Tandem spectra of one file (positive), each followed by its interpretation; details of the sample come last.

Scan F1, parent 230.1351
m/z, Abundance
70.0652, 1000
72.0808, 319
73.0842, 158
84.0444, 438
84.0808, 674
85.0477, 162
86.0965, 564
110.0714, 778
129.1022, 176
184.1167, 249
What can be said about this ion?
Low-mass fragments fit 86.0965 C5H12N+, 72.0808 C4H10N+. Commonly read as 86.0965 (leucine or isoleucine immonium), though other structures fit. Formula: undetermined. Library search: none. RT = 63 s

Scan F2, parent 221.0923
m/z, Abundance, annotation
94.0653, 72, C6H8N+
97.1066, 47, 
130.0652, 809, C9H8N+ (C2H5NO3 lost)
132.0445, 383, C8H6NO+ (C3H7NO2 lost)
157.0760, 606, C10H9N2+ (CH2O2 + H2O lost)
158.0601, 872, C10H8NO+ (CH5NO2 lost)
175.0867, 1000, C10H11N2O+ (CH2O2 lost)
203.0815, 410, C11H11N2O2+ (H2O lost)
221.0929, 217, C11H13N2O3+ precursor
Identity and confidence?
[M+H]+ of C11H12N2O3; best candidate, uncertain: Oxindolylalanine, NC(CC1C(=O)Nc2ccccc21)C(=O)O. Class: Indoles and derivatives. RT = 70 s.
Candidates for C11H12N2O3 [M+H]+, with the chance of each: Oxindolylalanine, NC(CC1C(=O)Nc2ccccc21)C(=O)O, p=0.63; O=C(O)C1CC2c3ccccc3NOC2N1, p=0.04; 2-(3-amino-2-oxo-3,4-dihydro-1H-quinolin-4-yl)acetic acid, NC1C(=O)Nc2ccccc2C1CC(=O)O, p=0.04; O=C(O)C1CC2(O)c3ccccc3NC2N1, p=0.03; not listed, p=0.26

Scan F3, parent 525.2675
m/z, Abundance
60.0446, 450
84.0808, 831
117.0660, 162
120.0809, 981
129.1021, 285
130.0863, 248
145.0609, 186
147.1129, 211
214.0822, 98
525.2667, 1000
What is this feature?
Low-mass fragments fit 147.1129 C6H15N2O2+, 145.0609 C5H9N2O3+, 130.0863 C6H12NO2+, 129.1021 C6H13N2O+, 120.0809 C8H10N+, 117.0660 C4H9N2O2+, 84.0808 C5H10N+, 60.0446 C2H6NO+. Commonly read as 120.0809 (phenylalanine immonium), 84.0808 (lysine or pipecolate immonium), though other structures fit. Formula candidates: C23H37N6O8+ 0.09. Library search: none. RT = 68 s

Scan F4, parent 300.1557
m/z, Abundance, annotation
60.0446, 127, C2H6NO+
70.0652, 1000, C4H8N+
116.0707, 149, C5H10NO2+
121.9304, 28, 
135.0867, 27, 
157.0973, 381, C7H13N2O2+
185.0921, 437, C8H13N2O3+
213.1233, 157, C10H17N2O3+ (C3H5NO2 lost)
289.0936, 35, 
300.1546, 198, C13H22N3O5+ precursor
Best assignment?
Likely Ser-Pro-Pro, NC(CO)C(=O)N1CCCC1C(=O)N1CCCC1C(=O)O or a close isomer (C13H21N3O5, [M+H]+). Class: Polypeptides. RT = 69 s.
Candidates for C13H21N3O5 [M+H]+, with the chance of each: Ser-Pro-Pro, NC(CO)C(=O)N1CCCC1C(=O)N1CCCC1C(=O)O, p=0.75; not listed, p=0.25

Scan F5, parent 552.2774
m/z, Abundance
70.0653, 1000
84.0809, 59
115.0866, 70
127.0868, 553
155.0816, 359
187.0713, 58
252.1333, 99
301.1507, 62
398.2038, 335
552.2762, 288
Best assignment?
Low-mass fragments fit 155.0816 C7H11N2O2+, 127.0868 C6H11N2O+, 115.0866 C5H11N2O+, 84.0809 C5H10N+, 70.0653 C4H8N+. Commonly read as 70.0653 (proline immonium), though other structures fit. Formula: undetermined. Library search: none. RT = 69 s

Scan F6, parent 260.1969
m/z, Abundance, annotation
84.0808, 1000, C5H10N+
86.0964, 592, C5H12N+
129.1020, 55, C6H13N2O+
130.0863, 343, C6H12NO2+
143.1183, 24, 
147.1128, 383, C6H15N2O2+
197.1650, 239, C11H21N2O+ (CH5NO2 lost)
260.1966, 786, C12H26N3O3+ precursor
What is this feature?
Likely formula C12H25N3O3 ([M+H]+, ion C12H26N3O3+). Class: Carboxylic acids and derivatives. RT = 65 s.
Candidates for C12H25N3O3 [M+H]+, with the chance of each: isoleucyl-lysine, CCC(C)C(N)C(=O)NC(CCCCN)C(=O)O, p=0.20; leucyllysine, CC(C)CC(N)C(=O)NC(CCCCN)C(=O)O, p=0.12; not listed, p=0.68

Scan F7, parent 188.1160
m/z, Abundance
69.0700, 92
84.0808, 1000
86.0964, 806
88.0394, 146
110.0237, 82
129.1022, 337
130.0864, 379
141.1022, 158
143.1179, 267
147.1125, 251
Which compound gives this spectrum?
Low-mass fragments fit 147.1125 C6H15N2O2+, 143.1179 C7H15N2O+, 141.1022 C7H13N2O+, 130.0864 C6H12NO2+, 129.1022 C6H13N2O+, 86.0964 C5H12N+, 84.0808 C5H10N+, 69.0700 C5H9+. Commonly read as 86.0964 (leucine or isoleucine immonium), 84.0808 (lysine or pipecolate immonium), though other structures fit. Formula: undetermined. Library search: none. RT = 64 s

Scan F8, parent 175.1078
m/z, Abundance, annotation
55.0545, 29, 
60.0558, 20, 
70.0652, 42, C4H8N+
72.0808, 1000, C4H10N+
86.0963, 48, C5H12N+ (C2H3NO3 lost)
118.0862, 444, C5H12NO2+ (C2H3NO lost)
129.1023, 453, C6H13N2O+ (CH2O2 lost)
175.1076, 26, C7H15N2O3+ precursor
Best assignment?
Likely Gly-Val, CC(C)C(NC(=O)CN)C(=O)O or a close isomer (C7H14N2O3, [M+H]+). Class: Carboxylic acids and derivatives. RT = 65 s.
Candidates for C7H14N2O3 [M+H]+, with the chance of each: Gly-Val, CC(C)C(NC(=O)CN)C(=O)O, p=0.81; not listed, p=0.19

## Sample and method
Species: Homo sapiens
Mass spectrometer: Q Exactive
Clinical group: cystic fibrosis
Treatment: after Trikafta
Data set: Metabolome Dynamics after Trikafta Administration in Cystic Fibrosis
Keywords: Cystic fibrosis, TRIKAFTA
